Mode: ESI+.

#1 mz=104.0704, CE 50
+++ 33-100% at m/z 56.0494 [C3H6N+ (loss of CH4O2)] / 61.0105.
++ 8-33% at m/z 104.0706 [C4H10NO2+ (precursor)] / 87.0443 [C4H7O2+ (loss of NH3)] / 58.0652 [C3H8N+ (loss of CH2O2)].
+ 0-8% at m/z 57.0334 [C3H5O+ (loss of CH5NO)] / 74.0600 [C3H8NO+ (loss of CH2O)] / 53.9375.
Call: C4H10NO2+; most likely C4H9NO2 as [M+H]+. No structure assigned. Confidence 0.86. Elutes at 17.3 min.
Candidates for C4H9NO2 [M+H]+, with the chance of each: (3-aminooxetan-3-yl)methanol, NC1(CO)COC1, p=0.11 | none of these, p=0.89

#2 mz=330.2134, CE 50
+++ 33-100% at m/z 84.0805 [C5H10N+] / 70.0650 [C4H8N+].
++ 8-33% at m/z 129.1029 [C6H13N2O+] / 113.8511.
Call: C14H28N5O4+; most likely C14H27N5O4 as [M+H]+. No structure assigned. Confidence 0.77. Elutes at 17.3 min.

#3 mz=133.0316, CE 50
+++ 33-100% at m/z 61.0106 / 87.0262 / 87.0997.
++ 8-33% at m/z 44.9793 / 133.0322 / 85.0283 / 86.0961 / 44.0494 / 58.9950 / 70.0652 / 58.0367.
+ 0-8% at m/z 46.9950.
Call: Losses from the precursor: CH2O2 to 87.0262. Low-mass fragments fit 85.0283 C4H5O2+. The spectrum may be mixed. Elutes at 17.3 min.

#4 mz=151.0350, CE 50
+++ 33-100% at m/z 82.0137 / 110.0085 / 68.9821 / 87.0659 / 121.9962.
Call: Reads as magnesium adduct ion (MgC5H7N2O2+). This scan alone may not settle the call. Confidence 0.82. Elutes at 17.3 min.

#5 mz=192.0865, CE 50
+++ 33-100% at m/z 146.0809 [C6H12NO3+ (loss of CH2O2)] / 57.0335 [C3H5O+] / 56.0493 [C3H6N+] / 43.9674.
Call: C7H14NO5+; most likely C7H13NO5 as [M+H]+. No structure assigned. Likely class: Carboxylic acids and derivatives. Confidence 0.74. Elutes at 17.3 min.
Candidates for C7H13NO5 [M+H]+, with the chance of each: 4-amino-2-ethyl-2-hydroxypentanedioic acid, CCC(O)(CC(N)C(=O)O)C(=O)O, p=0.08 | CC(O)C(=O)N(CCO)CC(=O)O (in silico), p=0.07 | 3,4-Dihydroxy-2-(hydroxymethyl)-1-pyrrolidineacetic acid, O=C(O)CN1CC(O)C(O)C1CO, p=0.05 | none of these, p=0.80

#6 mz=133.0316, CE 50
+++ 33-100% at m/z 87.0262 [C4H7S+ (loss of CH2O2)] / 61.0105 [C2H5S+ (loss of C3H4O2)] / 87.0994.
++ 8-33% at m/z 133.0319 [C5H9O2S+ (precursor)] / 44.9794 [CHS+ (loss of C4H8O2)] / 58.9950 [C2H3S+ (loss of C3H6O2)] / 57.0334 [C3H5O+ (loss of C2H4OS)] / 97.0285 [C5H5O2+ (loss of H4S)].
+ 0-8% at m/z 85.0283 [C4H5O2+ (loss of CH4S)].
Call: C5H9O2S+; most likely C5H8O2S as [M+H]+. No structure assigned. Confidence 0.72. The spectrum may be mixed. Elutes at 17.3 min.
Candidates for C5H8O2S [M+H]+, with the chance of each: 3-methylsulfanyloxolan-2-one, CSC1CCOC1=O, p=0.19 | none of these, p=0.81

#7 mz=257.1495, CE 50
+++ 33-100% at m/z 98.0964 [C6H12N+].
++ 8-33% at m/z 98.0602 [C5H8NO+] / 70.0652 [C4H8N+] / 83.9986 / 102.0869.
Call: C12H21N2O4+; most likely C12H20N2O4 as [M+H]+. No structure assigned. Likely class: Carboxylic acids and derivatives. Confidence 0.74. The spectrum may be mixed. Elutes at 17.3 min.
Candidates for C12H20N2O4 [M+H]+, with the chance of each: CCC(C)C(NC(=O)CN1CCCC1=O)C(=O)O, p=0.10 | CC(C)CC(NC(=O)C1CCCN1C=O)C(=O)O (in silico), p=0.06 | CCC(C)C(NC(=O)C1CCCN1C=O)C(=O)O (in silico), p=0.05 | CC(C)CC(NC(=O)CN1CCCC1=O)C(=O)O, p=0.03 | none of these, p=0.76

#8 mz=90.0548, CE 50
+++ 33-100% at m/z 44.0494 [C2H6N+ (loss of CH2O2)].
+ 0-8% at m/z 90.0549 [C3H8NO2+ (precursor)] / 72.0808.
Call: [M+H]+ of C3H7NO2; best candidate, uncertain: Alanine, CC(N)C(=O)O. Likely class: Carboxylic acids and derivatives. Confidence 0.51. Elutes at 17.3 min.
Candidates for C3H7NO2 [M+H]+, with the chance of each: Alanine, CC(N)C(=O)O, p=0.51 | Sarcosine, CNCC(=O)O, p=0.13 | none of these, p=0.36

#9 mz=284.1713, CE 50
+++ 33-100% at m/z 110.0712 [C5H8N3+] / 84.0807 [C5H10N+] / 156.0767 [C6H10N3O2+].
+ 0-8% at m/z 83.0602 [C4H7N2+] / 95.0604 [C5H7N2+] / 231.1228 / 129.1027 / 56.0495 / 93.0448 / 249.1348 / 101.1072 / 284.1712 [C12H22N5O3+ (precursor)].
Call: [M+H]+ of C12H21N5O3; probably lysylhistidine, NCCCCC(N)C(=O)NC(Cc1cnc[nH]1)C(=O)O or a near isomer. Likely class: Carboxylic acids and derivatives. Confidence 0.72. Elutes at 17.3 min.
Candidates for C12H21N5O3 [M+H]+, with the chance of each: lysylhistidine, NCCCCC(N)C(=O)NC(Cc1cnc[nH]1)C(=O)O, p=0.72 | none of these, p=0.28

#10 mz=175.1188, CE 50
+++ 33-100% at m/z 70.0650 [C4H8N+] / 60.0556.
++ 8-33% at m/z 116.0707 [C5H10NO2+ (loss of CH5N3)] / 72.0807 [C4H10N+] / 84.0806 [C5H10N+ (loss of CH5N3O2)] / 136.0281 / 84.9601 / 146.9279.
Call: [M+H]+ of C6H14N4O2, probably Arginine, NC(N)=NCCCC(N)C(=O)O. Likely class: Carboxylic acids and derivatives. Confidence 0.86. Elutes at 17.3 min.
Candidates for C6H14N4O2 [M+H]+, with the chance of each: Arginine, NC(N)=NCCCC(N)C(=O)O, p=0.86 | none of these, p=0.14

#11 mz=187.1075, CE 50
+++ 33-100% at m/z 70.0649 [C4H8N+].
++ 8-33% at m/z 118.8990 / 118.9661 / 52.0246.
Call: C8H15N2O3+; most likely C8H14N2O3 as [M+H]+. No structure assigned. Likely class: Carboxylic acids and derivatives. Confidence 0.85. Elutes at 17.3 min.
Candidates for C8H14N2O3 [M+H]+, with the chance of each: Alanyl-proline, CC(N)C(=O)N1CCCC1C(=O)O, p=0.35 | Methyl prolylglycinate, COC(=O)CNC(=O)C1CCCN1, p=0.05 | none of these, p=0.60

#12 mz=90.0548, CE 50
+++ 33-100% at m/z 44.0494 [C2H6N+ (loss of CH2O2)].
+ 0-8% at m/z 90.0549 [C3H8NO2+ (precursor)] / 72.0807.
Call: C3H8NO2+; most likely C3H7NO2 as [M+H]+. No structure assigned. Confidence 0.72. Elutes at 17.3 min.
Candidates for C3H7NO2 [M+H]+, with the chance of each: Alanine, CC(N)C(=O)O, p=0.34 | Sarcosine, CNCC(=O)O, p=0.03 | none of these, p=0.63

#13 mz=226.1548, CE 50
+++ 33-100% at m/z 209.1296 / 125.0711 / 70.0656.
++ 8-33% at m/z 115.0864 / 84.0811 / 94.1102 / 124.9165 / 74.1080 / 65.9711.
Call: The ion is C11H20N3O2+. This scan alone may not settle the call. Elutes at 17.3 min.

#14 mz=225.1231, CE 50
+++ 33-100% at m/z 58.0651 [C3H8N+] / 168.0689 / 86.0965 [C5H12N+] / 225.1266 / 84.0444 [C4H6NO+].
++ 8-33% at m/z 123.0109 / 80.0982.
Call: The ion is C11H17N2O3+. This scan alone may not settle the call. Confidence 0.97. The spectrum may be mixed. Elutes at 17.3 min.

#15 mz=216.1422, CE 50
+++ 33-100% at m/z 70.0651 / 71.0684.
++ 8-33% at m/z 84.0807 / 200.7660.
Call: [M+H]+ of C10H18N2O3; probably H-Pro-Val-OH, CC(C)C(NC(=O)C1CCCN1)C(=O)O or a near isomer. Likely class: Carboxylic acids and derivatives. What was isolated is the M+1 isotope of that ion. Confidence 0.73. Elutes at 17.3 min.

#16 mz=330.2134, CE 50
+++ 33-100% at m/z 84.0806 [C5H10N+] / 70.0651 [C4H8N+].
++ 8-33% at m/z 130.0862 [C6H12NO2+] / 129.1025 [C6H13N2O+] / 277.2732.
Call: C14H28N5O4+; most likely C14H27N5O4 as [M+H]+. No structure assigned. Confidence 0.76. Elutes at 17.3 min.

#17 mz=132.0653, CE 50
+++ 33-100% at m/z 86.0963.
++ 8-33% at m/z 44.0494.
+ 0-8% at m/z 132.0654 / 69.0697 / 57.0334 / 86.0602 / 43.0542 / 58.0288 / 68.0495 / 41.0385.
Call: The ion is C5H10NO3+. Some main peaks are unassigned, so the spectrum may be mixed. The spectrum may be mixed. Elutes at 17.3 min.

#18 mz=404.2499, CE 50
+++ 33-100% at m/z 84.0807 [C5H10N+].
++ 8-33% at m/z 129.1021 [C6H13N2O+] / 70.0650 [C4H8N+].
+ 0-8% at m/z 130.0866 [C6H12NO2+] / 147.1130 [C6H15N2O2+] / 175.1198 / 232.1424 / 90.9095 / 276.1651 / 112.0871.
Call: Tentatively lysylglutamyllysine, NCCCCC(N)C(=O)NC(CCC(=O)O)C(=O)NC(CCCCN)C(=O)O or a related isomer (C17H33N5O6, [M+H]+). Likely class: Polypeptides. Confidence 0.63. Elutes at 17.3 min.
Candidates for C17H33N5O6 [M+H]+, with the chance of each: lysylglutamyllysine, NCCCCC(N)C(=O)NC(CCC(=O)O)C(=O)NC(CCCCN)C(=O)O, p=0.63 | glutamyllysyllysine, NCCCCC(NC(=O)C(CCCCN)NC(=O)C(N)CCC(=O)O)C(=O)O, p=0.04 | none of these, p=0.33

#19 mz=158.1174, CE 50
+++ 33-100% at m/z 112.1121 [C7H14N+ (loss of CH2O2)] / 56.0495 [C3H6N+] / 112.0763 [C6H10NO+ (loss of C2H6O)] / 88.0957.
Call: C8H16NO2+; most likely C8H15NO2 as [M+H]+. No structure assigned. Likely class: Carboxylic acids and derivatives. Confidence 0.84. Elutes at 17.3 min.

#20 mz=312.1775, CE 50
+++ 33-100% at m/z 70.0650 [C4H8N+] / 110.0712 [C5H8N3+] / 175.1185 [C6H15N4O2+].
++ 8-33% at m/z 156.0770 [C6H10N3O2+] / 60.0558 / 158.0932 / 112.0871 [C5H10N3+] / 137.0225 [C7H5O3+] / 58.9121.
Call: Tentatively arginylhistidine, N=C(N)NCCCC(N)C(=O)NC(Cc1cnc[nH]1)C(=O)O or a related isomer (C12H21N7O3, [M+H]+). Likely class: Carboxylic acids and derivatives. Confidence 0.51. Elutes at 17.3 min.
Candidates for C12H21N7O3 [M+H]+, with the chance of each: arginylhistidine, N=C(N)NCCCC(N)C(=O)NC(Cc1cnc[nH]1)C(=O)O, p=0.32 | histidylarginine, NC(N)=NCCCC(NC(=O)C(N)Cc1cnc[nH]1)C(=O)O, p=0.05 | none of these, p=0.63

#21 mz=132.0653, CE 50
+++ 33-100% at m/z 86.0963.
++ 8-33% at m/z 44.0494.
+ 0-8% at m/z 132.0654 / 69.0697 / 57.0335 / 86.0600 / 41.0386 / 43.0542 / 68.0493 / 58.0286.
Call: The ion is C5H10NO3+. Some main peaks are unassigned, so the spectrum may be mixed. The spectrum may be mixed. Elutes at 17.3 min.

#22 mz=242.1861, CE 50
+++ 33-100% at m/z 84.0808 [C5H10N+] / 225.1608 / 141.1029 [C7H13N2O+] / 86.0961 [C5H12N+].
++ 8-33% at m/z 85.0390 [C3H5N2O+].
Call: C12H24N3O2+; most likely C12H23N3O2 as [M+H]+. No structure assigned. Confidence 0.78. Elutes at 17.3 min.

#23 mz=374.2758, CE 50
+++ 33-100% at m/z 84.0807 [C5H10N+] / 129.1022 [C6H13N2O+].
++ 8-33% at m/z 70.0649 [C4H8N+] / 72.0808 [C4H10N+] / 59.9720.
Call: C17H36N5O4+; most likely C17H35N5O4 as [M+H]+. No structure assigned. Confidence 0.86. Elutes at 17.3 min.
Candidates for C17H35N5O4 [M+H]+, with the chance of each: Lys-Lys-Val, CC(C)C(NC(=O)C(CCCCN)NC(=O)C(N)CCCCN)C(=O)O, p=0.21 | lysylvalyllysine, CC(C)C(NC(=O)C(N)CCCCN)C(=O)NC(CCCCN)C(=O)O, p=0.09 | none of these, p=0.70

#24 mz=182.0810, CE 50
+++ 33-100% at m/z 136.0759 [C8H10NO+ (loss of CH2O2)] / 91.0538 [C7H7+ (loss of C2H5NO3)] / 123.0445 [C7H7O2+ (loss of C2H5NO)] / 119.0496 [C8H7O+ (loss of CH5NO2)] / 45.0576.
Call: Tentatively Tyrosine, NC(Cc1ccc(O)cc1)C(=O)O or a related isomer (C9H11NO3, [M+H]+). Confidence 0.53. Elutes at 17.3 min.
Candidates for C9H11NO3 [M+H]+, with the chance of each: Tyrosine, NC(Cc1ccc(O)cc1)C(=O)O, p=0.37 | 3-Hydroxyphenylalanine, NC(Cc1cccc(O)c1)C(=O)O, p=0.04 | none of these, p=0.59

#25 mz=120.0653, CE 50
+++ 33-100% at m/z 103.0541 / 74.0599 [C3H8NO+ (loss of CH2O2)] / 56.0494 [C3H6N+ (loss of CH2O2 + H2O)].
++ 8-33% at m/z 93.0700 / 102.0548 [C4H8NO2+ (loss of H2O)] / 91.0543.
+ 0-8% at m/z 95.0489 / 105.0447 / 57.0333 [C3H5O+ (loss of CH5NO2)] / 72.0389.
Call: The ion is C4H10NO3+. Likely class: Carboxylic acids and derivatives. Confidence 1.00. Elutes at 17.3 min.

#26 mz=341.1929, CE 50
+++ 33-100% at m/z 84.0810 [C5H10N+] / 110.0712 [C5H8N3+] / 156.0774 [C6H10N3O2+] / 271.2217 / 101.0290 / 73.8750.
Call: C14H25N6O4+; most likely C14H24N6O4 as [M+H]+. No structure assigned. Confidence 0.83. Elutes at 17.3 min.

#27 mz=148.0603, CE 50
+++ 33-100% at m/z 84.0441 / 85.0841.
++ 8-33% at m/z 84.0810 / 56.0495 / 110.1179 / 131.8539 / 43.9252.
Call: [M+H]+ of C5H9NO4, probably glutamic acid, NC(CCC(=O)O)C(=O)O. The spectrum may be mixed. Elutes at 17.3 min.

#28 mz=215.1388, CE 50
+++ 33-100% at m/z 70.0650 [C4H8N+].
+ 0-8% at m/z 72.0808 / 215.1392 [C10H19N2O3+ (precursor)].
Call: [M+H]+ of C10H18N2O3; probably H-Pro-Val-OH, CC(C)C(NC(=O)C1CCCN1)C(=O)O or a near isomer. Likely class: Carboxylic acids and derivatives. Confidence 0.77. Elutes at 17.3 min.
Candidates for C10H18N2O3 [M+H]+, with the chance of each: H-Pro-Val-OH, CC(C)C(NC(=O)C1CCCN1)C(=O)O, p=0.77 | none of these, p=0.23

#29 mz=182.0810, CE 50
+++ 33-100% at m/z 91.0543 [C7H7+ benzyl/tropylium] / 136.0758 [C8H10NO+ tyrosine immonium] / 119.0494 [C8H7O+ (loss of CH5NO2)] / 123.0445 [C7H7O2+ (loss of C2H5NO)] / 54.9054.
++ 8-33% at m/z 44.0094 / 164.8044.
Call: [M+H]+ of C9H11NO3, probably Tyrosine, NC(Cc1ccc(O)cc1)C(=O)O. Likely class: Carboxylic acids and derivatives. Confidence 0.88. Elutes at 17.3 min.
Candidates for C9H11NO3 [M+H]+, with the chance of each: Tyrosine, NC(Cc1ccc(O)cc1)C(=O)O, p=0.88 | none of these, p=0.12

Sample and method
Acquired on: Thermo Orbitrap Exploris 240
Run type: pooled QC
Sample: material: Bacterial cells
Title: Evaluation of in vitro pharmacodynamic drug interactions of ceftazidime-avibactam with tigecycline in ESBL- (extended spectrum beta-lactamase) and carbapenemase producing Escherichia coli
